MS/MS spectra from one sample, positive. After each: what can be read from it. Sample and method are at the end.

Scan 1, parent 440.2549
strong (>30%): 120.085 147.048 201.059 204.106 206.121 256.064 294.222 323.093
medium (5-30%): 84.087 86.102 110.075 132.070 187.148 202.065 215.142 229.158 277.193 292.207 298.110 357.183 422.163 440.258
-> Ion formula C25H34N3O4+; adduct and structure open. A better scan would help confirm this. Much of the strong signal is not assigned to this ion. Retention time: 3.6 min.

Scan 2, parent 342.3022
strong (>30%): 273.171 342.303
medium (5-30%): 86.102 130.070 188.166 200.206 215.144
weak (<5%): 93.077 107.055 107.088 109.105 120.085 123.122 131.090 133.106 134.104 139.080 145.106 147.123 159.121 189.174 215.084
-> No confident match or formula. Retention time: 4.3 min.

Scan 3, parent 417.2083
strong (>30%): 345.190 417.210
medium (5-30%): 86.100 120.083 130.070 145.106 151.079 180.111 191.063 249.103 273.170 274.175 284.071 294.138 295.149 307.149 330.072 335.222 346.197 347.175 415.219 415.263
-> No annotation. Retention time: 4.5 min.

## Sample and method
Organism or sample type: Mus musculus
Acquired on: impact
Sample: health: healthy; extract: 50% methanol; material: feces; treatment: uninfected control; infection phase: pre; time: day 0 post-infection; method: LC-MS C18 positive ESI, maXis Impact; latitude and longitude as deposited: 32.84 N, 117.26 W
Tags: Chagas, fecal, Trypanosoma cruzi
